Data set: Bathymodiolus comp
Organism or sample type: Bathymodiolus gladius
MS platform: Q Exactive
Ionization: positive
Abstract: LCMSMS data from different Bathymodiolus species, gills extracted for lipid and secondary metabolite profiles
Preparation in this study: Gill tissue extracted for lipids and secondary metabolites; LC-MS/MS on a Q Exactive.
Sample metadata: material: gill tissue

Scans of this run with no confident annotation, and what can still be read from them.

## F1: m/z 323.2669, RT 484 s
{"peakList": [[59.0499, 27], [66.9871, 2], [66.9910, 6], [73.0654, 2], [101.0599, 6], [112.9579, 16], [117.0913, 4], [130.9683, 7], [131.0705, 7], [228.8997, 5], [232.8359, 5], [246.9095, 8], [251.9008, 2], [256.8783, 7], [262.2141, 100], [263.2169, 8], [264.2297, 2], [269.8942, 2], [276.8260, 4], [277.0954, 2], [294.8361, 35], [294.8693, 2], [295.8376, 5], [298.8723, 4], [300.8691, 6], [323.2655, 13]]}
Fragments with one fitting formula: 101.0599 C5H9O2+. No formula scored well. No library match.

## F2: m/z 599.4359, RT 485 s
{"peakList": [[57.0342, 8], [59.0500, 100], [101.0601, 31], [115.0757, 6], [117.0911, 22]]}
Tentatively CC(O)COC(C)COC(C)COC(C)COC(C)COCC(C)OCC(C)OCC(C)OCC(C)OCC(C)O or a related isomer (C30H62O11, [M+H]+). Class: Organooxygen compounds. Confidence 0.52.
Peaks: 57.0342 C3H5O+; 59.0500 C3H7O+; 101.0601 C5H9O2+; 115.0757 C6H11O2+; 117.0911 C6H13O2+
Chance of each structure for C30H62O11 [M+H]+: PPG (10), CC(O)COC(C)COC(C)COC(C)COC(C)COC(C)COC(C)COC(C)COC(C)COC(C)CO: 30%; CC(O)COC(C)COC(C)COC(C)COC(C)COCC(C)OCC(C)OCC(C)OCC(C)OCC(C)O: 13%; other: 57%

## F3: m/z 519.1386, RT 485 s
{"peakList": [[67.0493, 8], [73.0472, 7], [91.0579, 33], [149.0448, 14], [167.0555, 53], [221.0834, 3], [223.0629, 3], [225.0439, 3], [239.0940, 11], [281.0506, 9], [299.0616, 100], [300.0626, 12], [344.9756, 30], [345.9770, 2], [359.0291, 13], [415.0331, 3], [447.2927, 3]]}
Reads as siloxane background ion. Confidence 0.95.

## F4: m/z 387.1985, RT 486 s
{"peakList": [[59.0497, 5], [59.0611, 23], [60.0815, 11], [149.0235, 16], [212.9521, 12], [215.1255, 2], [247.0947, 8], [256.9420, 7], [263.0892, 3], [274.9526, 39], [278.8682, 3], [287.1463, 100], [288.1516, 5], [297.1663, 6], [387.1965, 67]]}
Fragments with one fitting formula: 149.0235 C8H5O3+, 59.0497 C3H7O+. Commonly read as 149.0235 (phthalate), though other structures fit. No formula scored well. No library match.

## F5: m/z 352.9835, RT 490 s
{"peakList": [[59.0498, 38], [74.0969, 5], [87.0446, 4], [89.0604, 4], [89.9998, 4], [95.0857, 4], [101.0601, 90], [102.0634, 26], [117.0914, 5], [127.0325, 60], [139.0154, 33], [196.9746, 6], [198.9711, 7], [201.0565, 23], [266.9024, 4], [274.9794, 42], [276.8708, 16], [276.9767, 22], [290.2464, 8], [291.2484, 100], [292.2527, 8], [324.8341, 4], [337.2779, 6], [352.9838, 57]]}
Fragments with one fitting formula: 101.0601 C5H9O2+, 59.0498 C3H7O+. No formula scored well. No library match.

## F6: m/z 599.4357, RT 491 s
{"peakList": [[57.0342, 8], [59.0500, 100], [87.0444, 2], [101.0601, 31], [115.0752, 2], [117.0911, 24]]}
Tentatively CC(O)COC(C)COC(C)COC(C)COC(C)COCC(C)OCC(C)OCC(C)OCC(C)OCC(C)O or a related isomer (C30H62O11, [M+H]+). Class: Organooxygen compounds. Confidence 0.52.
Peaks: 57.0342 C3H5O+; 59.0500 C3H7O+; 101.0601 C5H9O2+; 117.0911 C6H13O2+
Chance of each structure for C30H62O11 [M+H]+: PPG (10), CC(O)COC(C)COC(C)COC(C)COC(C)COC(C)COC(C)COC(C)COC(C)COC(C)CO: 30%; CC(O)COC(C)COC(C)COC(C)COC(C)COCC(C)OCC(C)OCC(C)OCC(C)OCC(C)O: 13%; other: 57%

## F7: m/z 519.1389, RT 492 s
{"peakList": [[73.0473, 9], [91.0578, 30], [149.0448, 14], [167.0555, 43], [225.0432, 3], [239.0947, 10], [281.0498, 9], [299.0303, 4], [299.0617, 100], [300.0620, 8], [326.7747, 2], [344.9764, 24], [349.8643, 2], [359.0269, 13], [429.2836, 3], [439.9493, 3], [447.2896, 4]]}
Reads as siloxane background ion. Confidence 0.95.

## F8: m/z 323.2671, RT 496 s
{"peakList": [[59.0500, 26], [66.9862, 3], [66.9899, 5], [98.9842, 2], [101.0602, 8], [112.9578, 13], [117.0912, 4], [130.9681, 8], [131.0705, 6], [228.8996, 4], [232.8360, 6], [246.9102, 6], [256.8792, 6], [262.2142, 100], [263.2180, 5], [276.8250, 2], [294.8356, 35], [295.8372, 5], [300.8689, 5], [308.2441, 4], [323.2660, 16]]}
Fragments with one fitting formula: 101.0602 C5H9O2+. No formula scored well. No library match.

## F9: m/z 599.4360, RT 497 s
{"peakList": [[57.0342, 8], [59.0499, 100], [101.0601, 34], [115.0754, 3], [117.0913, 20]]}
Tentatively CC(O)COC(C)COC(C)COC(C)COC(C)COCC(C)OCC(C)OCC(C)OCC(C)OCC(C)O or a related isomer (C30H62O11, [M+H]+). Class: Organooxygen compounds. Confidence 0.52.
Peaks: 57.0342 C3H5O+; 59.0499 C3H7O+; 101.0601 C5H9O2+; 117.0913 C6H13O2+
Chance of each structure for C30H62O11 [M+H]+: PPG (10), CC(O)COC(C)COC(C)COC(C)COC(C)COC(C)COC(C)COC(C)COC(C)COC(C)CO: 30%; CC(O)COC(C)COC(C)COC(C)COC(C)COCC(C)OCC(C)OCC(C)OCC(C)OCC(C)O: 13%; other: 57%

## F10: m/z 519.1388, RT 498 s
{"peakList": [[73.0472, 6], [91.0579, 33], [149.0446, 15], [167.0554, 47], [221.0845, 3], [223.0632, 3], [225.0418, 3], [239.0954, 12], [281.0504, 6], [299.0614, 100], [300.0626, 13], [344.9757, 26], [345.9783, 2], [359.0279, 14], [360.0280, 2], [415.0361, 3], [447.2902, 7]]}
Reads as siloxane background ion. Confidence 0.95.

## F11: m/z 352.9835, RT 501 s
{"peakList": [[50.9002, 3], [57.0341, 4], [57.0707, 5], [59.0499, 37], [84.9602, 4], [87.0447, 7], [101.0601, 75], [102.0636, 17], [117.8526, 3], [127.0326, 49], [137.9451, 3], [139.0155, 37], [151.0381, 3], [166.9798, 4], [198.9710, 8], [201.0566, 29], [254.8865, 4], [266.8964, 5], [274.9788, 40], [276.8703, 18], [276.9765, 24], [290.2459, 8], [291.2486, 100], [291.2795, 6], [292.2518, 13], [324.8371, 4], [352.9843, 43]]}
Fragments with one fitting formula: 101.0601 C5H9O2+, 87.0447 C4H7O2+. No formula scored well. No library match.

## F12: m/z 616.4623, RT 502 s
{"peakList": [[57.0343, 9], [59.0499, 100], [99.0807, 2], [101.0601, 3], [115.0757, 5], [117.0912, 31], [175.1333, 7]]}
[M+NH4]+ of C30H62O11; best candidate, uncertain: PPG (10), CC(O)COC(C)COC(C)COC(C)COC(C)COC(C)COC(C)COC(C)COC(C)COC(C)CO. Class: Organooxygen compounds. Confidence 0.58.
Peaks: 57.0343 C3H5O+; 59.0499 C3H7O+; 115.0757 C6H11O2+; 117.0912 C6H13O2+; 175.1333 C9H19O3+
Chance of each structure for C30H62O11 [M+NH4]+: PPG (10), CC(O)COC(C)COC(C)COC(C)COC(C)COC(C)COC(C)COC(C)COC(C)COC(C)CO: 58%; CC(O)COC(C)COC(C)COC(C)COC(C)COCC(C)OCC(C)OCC(C)OCC(C)OCC(C)O: 6%; other: 36%

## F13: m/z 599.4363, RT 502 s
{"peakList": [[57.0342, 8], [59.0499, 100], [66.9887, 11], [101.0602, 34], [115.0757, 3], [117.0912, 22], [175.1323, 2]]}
Tentatively CC(O)COC(C)COC(C)COC(C)COC(C)COCC(C)OCC(C)OCC(C)OCC(C)OCC(C)O or a related isomer (C30H62O11, [M+H]+). Class: Organooxygen compounds. Confidence 0.52.
Peaks: 57.0342 C3H5O+; 59.0499 C3H7O+; 101.0602 C5H9O2+; 117.0912 C6H13O2+
Chance of each structure for C30H62O11 [M+H]+: PPG (10), CC(O)COC(C)COC(C)COC(C)COC(C)COC(C)COC(C)COC(C)COC(C)COC(C)CO: 30%; CC(O)COC(C)COC(C)COC(C)COC(C)COCC(C)OCC(C)OCC(C)OCC(C)OCC(C)O: 13%; other: 57%

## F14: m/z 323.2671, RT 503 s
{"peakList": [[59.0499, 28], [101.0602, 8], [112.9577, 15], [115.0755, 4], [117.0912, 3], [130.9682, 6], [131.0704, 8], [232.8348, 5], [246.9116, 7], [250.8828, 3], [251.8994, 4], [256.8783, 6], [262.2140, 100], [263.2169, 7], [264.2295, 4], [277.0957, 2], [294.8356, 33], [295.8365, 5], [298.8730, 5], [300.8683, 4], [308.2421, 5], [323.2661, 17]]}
Fragments with one fitting formula: 101.0602 C5H9O2+. No formula scored well. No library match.

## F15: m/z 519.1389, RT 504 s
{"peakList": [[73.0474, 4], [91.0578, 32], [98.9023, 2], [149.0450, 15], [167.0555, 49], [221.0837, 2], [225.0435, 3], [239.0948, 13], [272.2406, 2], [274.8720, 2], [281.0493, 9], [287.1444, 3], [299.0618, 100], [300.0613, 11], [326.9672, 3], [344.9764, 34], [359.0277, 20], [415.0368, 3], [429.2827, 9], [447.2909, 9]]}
Reads as siloxane background ion. Confidence 0.95.

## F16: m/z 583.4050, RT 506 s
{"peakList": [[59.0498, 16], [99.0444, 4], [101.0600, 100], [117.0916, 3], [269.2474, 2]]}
Formula candidates: C29H59O11+ (score 0.83, explains 92%). If right, neutral C29H58O11, [M+H]+. Assuming C29H59O11+: peaks explained: 101.0600 C5H9O2+, 59.0498 C3H7O+. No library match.

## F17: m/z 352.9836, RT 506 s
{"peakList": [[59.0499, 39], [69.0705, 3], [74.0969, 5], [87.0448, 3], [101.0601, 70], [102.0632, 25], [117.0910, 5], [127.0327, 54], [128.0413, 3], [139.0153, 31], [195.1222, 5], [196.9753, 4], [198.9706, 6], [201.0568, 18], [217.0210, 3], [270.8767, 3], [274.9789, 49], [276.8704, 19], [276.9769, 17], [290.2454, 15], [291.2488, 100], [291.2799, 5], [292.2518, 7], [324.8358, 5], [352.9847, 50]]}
Fragments with one fitting formula: 101.0601 C5H9O2+, 74.0969 C4H12N+. No formula scored well. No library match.

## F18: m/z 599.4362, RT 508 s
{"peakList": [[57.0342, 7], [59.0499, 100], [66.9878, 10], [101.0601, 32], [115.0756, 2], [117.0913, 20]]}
Tentatively CC(O)COC(C)COC(C)COC(C)COC(C)COCC(C)OCC(C)OCC(C)OCC(C)OCC(C)O or a related isomer (C30H62O11, [M+H]+). Class: Organooxygen compounds. Confidence 0.52.
Peaks: 57.0342 C3H5O+; 59.0499 C3H7O+; 101.0601 C5H9O2+; 117.0913 C6H13O2+
Chance of each structure for C30H62O11 [M+H]+: PPG (10), CC(O)COC(C)COC(C)COC(C)COC(C)COC(C)COC(C)COC(C)COC(C)COC(C)CO: 30%; CC(O)COC(C)COC(C)COC(C)COC(C)COCC(C)OCC(C)OCC(C)OCC(C)OCC(C)O: 13%; other: 57%

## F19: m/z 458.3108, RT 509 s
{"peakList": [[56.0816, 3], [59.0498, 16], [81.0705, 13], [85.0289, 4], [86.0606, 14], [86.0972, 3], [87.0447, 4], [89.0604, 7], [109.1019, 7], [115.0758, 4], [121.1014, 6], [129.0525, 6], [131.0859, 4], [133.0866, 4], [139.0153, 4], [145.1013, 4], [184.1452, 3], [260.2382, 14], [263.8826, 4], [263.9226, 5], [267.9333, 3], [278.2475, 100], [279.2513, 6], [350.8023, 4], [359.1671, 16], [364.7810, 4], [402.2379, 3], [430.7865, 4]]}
Tentative composition C24H44NO7+.
